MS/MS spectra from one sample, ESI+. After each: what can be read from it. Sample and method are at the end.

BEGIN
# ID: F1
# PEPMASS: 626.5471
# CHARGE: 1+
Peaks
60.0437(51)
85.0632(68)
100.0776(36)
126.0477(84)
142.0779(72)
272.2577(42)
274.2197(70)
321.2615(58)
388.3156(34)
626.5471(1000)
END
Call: Low-mass fragments fit 60.0437 C2H6NO+. No formula scored well. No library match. Elutes at 764 s.

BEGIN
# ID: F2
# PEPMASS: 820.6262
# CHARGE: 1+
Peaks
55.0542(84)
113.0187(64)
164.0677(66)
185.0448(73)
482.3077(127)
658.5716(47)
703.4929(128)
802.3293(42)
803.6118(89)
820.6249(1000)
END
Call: Losses from the precursor: C6H10O5 to 658.5716. Low-mass fragments fit 55.0542 C4H7+. No formula scored well. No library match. Elutes at 754 s.

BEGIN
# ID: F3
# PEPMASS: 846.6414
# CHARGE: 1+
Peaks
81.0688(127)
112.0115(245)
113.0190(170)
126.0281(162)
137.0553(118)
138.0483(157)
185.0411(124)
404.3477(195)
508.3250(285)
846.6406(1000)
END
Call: Low-mass fragments fit 81.0688 C6H9+. No formula scored well. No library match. Elutes at 761 s.

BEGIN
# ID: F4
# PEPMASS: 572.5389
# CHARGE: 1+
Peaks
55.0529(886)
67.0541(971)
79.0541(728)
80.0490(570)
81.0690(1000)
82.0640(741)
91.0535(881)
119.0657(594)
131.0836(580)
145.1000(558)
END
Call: Tentative composition C38H70NO2+. A better scan would help confirm this. (p = 0.68). Elutes at 748 s.
Assigned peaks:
67.0541 = C5H7+
79.0541 = C6H7+
80.0490 = C5H6N+
81.0690 = C6H9+
82.0640 = C5H8N+
91.0535 = C7H7+
145.1000 = C11H13+

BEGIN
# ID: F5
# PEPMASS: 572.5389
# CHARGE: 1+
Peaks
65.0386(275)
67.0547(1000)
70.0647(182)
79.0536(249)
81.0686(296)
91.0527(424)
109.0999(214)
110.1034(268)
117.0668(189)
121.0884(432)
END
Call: Tentative composition C38H70NO2+. A better scan would help confirm this. (p = 0.80). Elutes at 752 s.
Assigned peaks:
65.0386 = C5H5+
67.0547 = C5H7+
70.0647 = C4H8N+
79.0536 = C6H7+
81.0686 = C6H9+
109.0999 = C8H13+
121.0884 = C8H11N+•

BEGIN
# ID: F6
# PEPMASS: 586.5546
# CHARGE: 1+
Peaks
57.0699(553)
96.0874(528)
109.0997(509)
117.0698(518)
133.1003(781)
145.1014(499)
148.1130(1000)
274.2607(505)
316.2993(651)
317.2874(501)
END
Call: Low-mass fragments fit 145.1014 C11H13+, 133.1003 C10H13+, 117.0698 C9H9+, 57.0699 C4H9+. No formula scored well. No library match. Elutes at 764 s.

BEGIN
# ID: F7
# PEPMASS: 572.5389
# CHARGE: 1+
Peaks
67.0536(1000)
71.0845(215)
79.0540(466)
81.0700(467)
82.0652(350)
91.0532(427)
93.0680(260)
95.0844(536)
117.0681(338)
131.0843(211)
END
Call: Tentative composition C38H70NO2+. (p = 0.64). Elutes at 751 s.
Assigned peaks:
67.0536 = C5H7+
71.0845 = C5H11+
79.0540 = C6H7+
81.0700 = C6H9+
91.0532 = C7H7+
95.0844 = C7H11+
131.0843 = C10H11+

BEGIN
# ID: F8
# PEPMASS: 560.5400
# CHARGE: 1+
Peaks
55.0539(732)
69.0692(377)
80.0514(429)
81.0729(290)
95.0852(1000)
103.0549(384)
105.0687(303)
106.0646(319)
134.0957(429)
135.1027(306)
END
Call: A weak lead: Cer 37:2;O2, C37H71NO3, [M+H-H2O]+. A better scan would help confirm this. (p = 0.71). Elutes at 757 s.
Assigned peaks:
55.0539 = C4H7+
69.0692 = C5H9+
95.0852 = C7H11+
105.0687 = C8H9+
106.0646 = C7H8N+
134.0957 = C9H12N+

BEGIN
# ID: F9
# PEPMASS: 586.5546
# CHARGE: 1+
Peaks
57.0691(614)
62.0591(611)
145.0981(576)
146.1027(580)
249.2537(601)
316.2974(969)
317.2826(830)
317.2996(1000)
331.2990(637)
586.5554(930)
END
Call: Low-mass fragments fit 62.0591 C2H8NO+, 57.0691 C4H9+. No formula scored well. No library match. Elutes at 764 s.

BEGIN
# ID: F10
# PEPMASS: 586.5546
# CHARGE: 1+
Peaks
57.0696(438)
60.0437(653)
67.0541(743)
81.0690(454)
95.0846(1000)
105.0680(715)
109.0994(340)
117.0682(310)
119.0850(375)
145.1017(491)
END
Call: Low-mass fragments fit 119.0850 C9H11+, 95.0846 C7H11+, 81.0690 C6H9+, 67.0541 C5H7+, 60.0437 C2H6NO+, 57.0696 C4H9+. No formula scored well. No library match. Elutes at 764 s.

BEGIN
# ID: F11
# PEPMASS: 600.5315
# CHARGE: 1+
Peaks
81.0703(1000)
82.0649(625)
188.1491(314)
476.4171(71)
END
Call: Low-mass fragments fit 82.0649 C5H8N+, 81.0703 C6H9+. No formula scored well. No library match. Elutes at 753 s.

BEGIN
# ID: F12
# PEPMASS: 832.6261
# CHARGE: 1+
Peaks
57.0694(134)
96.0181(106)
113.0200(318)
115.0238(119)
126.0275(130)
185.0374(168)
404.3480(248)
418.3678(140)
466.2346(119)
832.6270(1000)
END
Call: Low-mass fragments fit 96.0181 C3H2N3O+, 57.0694 C4H9+. No formula scored well. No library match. Elutes at 749 s.

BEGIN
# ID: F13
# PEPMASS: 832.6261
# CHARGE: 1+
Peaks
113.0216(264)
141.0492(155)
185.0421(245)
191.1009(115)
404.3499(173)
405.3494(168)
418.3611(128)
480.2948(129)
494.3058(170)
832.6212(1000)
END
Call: No formula scored well. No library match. Elutes at 751 s.

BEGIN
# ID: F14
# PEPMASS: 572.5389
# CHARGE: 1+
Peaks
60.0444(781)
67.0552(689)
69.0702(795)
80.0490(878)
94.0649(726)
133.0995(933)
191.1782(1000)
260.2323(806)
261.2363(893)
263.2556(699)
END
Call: Tentative composition C38H70NO2+. A better scan would help confirm this. (p = 0.69). Elutes at 748 s.
Assigned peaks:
60.0444 = C2H6NO+
69.0702 = C5H9+
80.0490 = C5H6N+
94.0649 = C6H8N+
191.1782 = C14H23+

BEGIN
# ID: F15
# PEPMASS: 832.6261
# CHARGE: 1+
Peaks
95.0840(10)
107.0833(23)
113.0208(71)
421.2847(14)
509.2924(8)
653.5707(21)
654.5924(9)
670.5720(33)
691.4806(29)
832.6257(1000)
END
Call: Tentative composition C47H87NNaO9+. (p = 0.66). Elutes at 751 s.
Assigned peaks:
113.0208 = C3H6NaO3+
509.2924 = C25H44NNaO8+•
653.5707 = C40H77O6+
670.5720 = C41H77NNaO4+
832.6257 = precursor

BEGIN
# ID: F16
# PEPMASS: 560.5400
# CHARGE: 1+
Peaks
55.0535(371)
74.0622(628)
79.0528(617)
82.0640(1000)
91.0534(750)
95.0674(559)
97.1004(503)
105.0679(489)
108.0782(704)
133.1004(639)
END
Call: Likely the lipid Cer 37:2;O2 (C37H71NO3, [M+H-H2O]+). Elutes at 758 s.

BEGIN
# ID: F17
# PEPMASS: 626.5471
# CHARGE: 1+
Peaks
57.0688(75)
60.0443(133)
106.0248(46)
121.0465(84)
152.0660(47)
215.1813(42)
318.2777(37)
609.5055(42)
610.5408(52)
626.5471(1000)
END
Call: Low-mass fragments fit 60.0443 C2H6NO+, 57.0688 C4H9+. No formula scored well. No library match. Elutes at 763 s.

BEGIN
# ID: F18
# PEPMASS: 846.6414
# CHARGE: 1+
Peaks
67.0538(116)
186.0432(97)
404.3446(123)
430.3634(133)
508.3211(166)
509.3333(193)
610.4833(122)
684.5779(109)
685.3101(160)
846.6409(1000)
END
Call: Low-mass fragments fit 67.0538 C5H7+. No formula scored well. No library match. Elutes at 758 s.

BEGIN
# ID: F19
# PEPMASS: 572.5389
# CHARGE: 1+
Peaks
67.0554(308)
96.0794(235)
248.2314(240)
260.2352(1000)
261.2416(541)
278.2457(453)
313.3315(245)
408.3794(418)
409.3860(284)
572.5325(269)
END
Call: Tentative composition C38H70NO2+. Elutes at 750 s.

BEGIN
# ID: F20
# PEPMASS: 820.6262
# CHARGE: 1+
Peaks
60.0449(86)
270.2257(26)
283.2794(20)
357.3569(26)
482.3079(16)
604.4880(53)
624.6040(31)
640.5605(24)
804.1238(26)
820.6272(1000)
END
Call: Losses from the precursor: C6H12O6 to 640.5605. Low-mass fragments fit 60.0449 C2H6NO+. No formula scored well. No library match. Elutes at 759 s.

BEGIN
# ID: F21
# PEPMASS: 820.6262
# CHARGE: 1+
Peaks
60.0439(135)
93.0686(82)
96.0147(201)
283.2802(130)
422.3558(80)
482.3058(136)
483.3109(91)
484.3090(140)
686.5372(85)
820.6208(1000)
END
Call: Tentative composition C48H87NO7P+. A better scan would help confirm this. Elutes at 760 s.

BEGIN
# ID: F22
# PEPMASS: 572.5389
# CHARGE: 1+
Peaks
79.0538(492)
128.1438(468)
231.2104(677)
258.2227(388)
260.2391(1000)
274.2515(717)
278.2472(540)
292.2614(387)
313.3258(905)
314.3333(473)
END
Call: Tentative composition C38H70NO2+. A better scan would help confirm this. Elutes at 748 s.

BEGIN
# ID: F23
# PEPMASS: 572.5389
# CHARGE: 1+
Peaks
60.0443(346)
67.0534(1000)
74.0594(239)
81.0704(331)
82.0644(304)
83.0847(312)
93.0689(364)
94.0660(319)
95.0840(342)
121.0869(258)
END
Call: Tentative composition C38H70NO2+. (p = 0.68). Elutes at 750 s.
Assigned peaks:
67.0534 = C5H7+
81.0704 = C6H9+
83.0847 = C6H11+
93.0689 = C7H9+

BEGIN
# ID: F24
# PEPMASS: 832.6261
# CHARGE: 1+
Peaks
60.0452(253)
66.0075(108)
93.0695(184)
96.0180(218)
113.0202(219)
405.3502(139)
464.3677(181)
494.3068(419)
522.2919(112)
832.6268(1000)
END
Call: Low-mass fragments fit 96.0180 C3H2N3O+, 93.0695 C7H9+. No formula scored well. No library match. Elutes at 763 s.

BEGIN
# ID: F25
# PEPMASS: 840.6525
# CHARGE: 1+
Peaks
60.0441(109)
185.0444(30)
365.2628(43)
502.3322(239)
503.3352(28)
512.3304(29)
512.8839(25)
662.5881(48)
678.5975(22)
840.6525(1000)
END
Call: A weak lead: HexCer 40:0;O4, C46H91NO10, [M+Na]+. (p = 0.58). Elutes at 760 s.
Assigned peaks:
60.0441 = C2H6NO+
185.0444 = C8H9O5+
365.2628 = C20H38NaO4+
502.3322 = C24H49NNaO8+
662.5881 = C38H80NO7+
678.5975 = C40H81NNaO5+
840.6525 = precursor

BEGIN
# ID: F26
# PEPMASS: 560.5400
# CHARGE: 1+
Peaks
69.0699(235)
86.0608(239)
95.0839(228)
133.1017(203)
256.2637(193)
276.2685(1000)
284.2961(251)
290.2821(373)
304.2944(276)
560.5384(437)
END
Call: Likely the lipid Cer 37:2;O2 (C37H71NO3, [M+H-H2O]+). A better scan would help confirm this. (p = 0.73). Elutes at 758 s.
Assigned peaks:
69.0699 = C5H9+
256.2637 = C16H34NO+
276.2685 = C19H34N+
290.2821 = C20H36N+
560.5384 = precursor

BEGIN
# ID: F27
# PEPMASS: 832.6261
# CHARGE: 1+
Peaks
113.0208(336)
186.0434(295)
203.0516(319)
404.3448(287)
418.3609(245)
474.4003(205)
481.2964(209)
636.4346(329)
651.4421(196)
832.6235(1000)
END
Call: No formula scored well. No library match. Elutes at 756 s.

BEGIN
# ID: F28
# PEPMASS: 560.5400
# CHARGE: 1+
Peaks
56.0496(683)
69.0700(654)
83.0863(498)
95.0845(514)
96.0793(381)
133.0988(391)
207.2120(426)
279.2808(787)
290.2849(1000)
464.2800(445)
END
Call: Tentative composition C37H70NO2+. A better scan would help confirm this. Elutes at 758 s.

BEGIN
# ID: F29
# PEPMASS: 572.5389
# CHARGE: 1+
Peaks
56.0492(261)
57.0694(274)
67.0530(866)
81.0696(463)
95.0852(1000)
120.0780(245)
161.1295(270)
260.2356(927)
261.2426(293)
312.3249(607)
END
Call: Tentative composition C38H70NO2+. (p = 0.75). Elutes at 751 s.
Assigned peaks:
57.0694 = C4H9+
67.0530 = C5H7+
81.0696 = C6H9+
95.0852 = C7H11+
260.2356 = C18H30N+
261.2426 = C18H31N+•
312.3249 = C20H42NO+

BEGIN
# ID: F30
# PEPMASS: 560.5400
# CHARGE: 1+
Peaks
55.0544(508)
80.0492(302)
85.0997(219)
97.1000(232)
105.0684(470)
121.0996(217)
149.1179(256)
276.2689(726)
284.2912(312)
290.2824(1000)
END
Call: Tentative composition C37H70NO2+. (p = 0.68). Elutes at 757 s.
Assigned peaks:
55.0544 = C4H7+
80.0492 = C5H6N+
97.1000 = C7H13+
276.2689 = C19H34N+
290.2824 = C20H36N+

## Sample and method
Organism: Tunicata
Acquired on: 6545 Q-TOF LC/MS
Study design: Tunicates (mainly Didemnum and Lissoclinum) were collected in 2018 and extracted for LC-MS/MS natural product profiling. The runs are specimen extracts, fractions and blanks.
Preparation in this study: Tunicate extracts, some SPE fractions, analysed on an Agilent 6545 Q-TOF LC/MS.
Material: tunicate
Method: Agilent 6545 Q-TOF LC/MS
Data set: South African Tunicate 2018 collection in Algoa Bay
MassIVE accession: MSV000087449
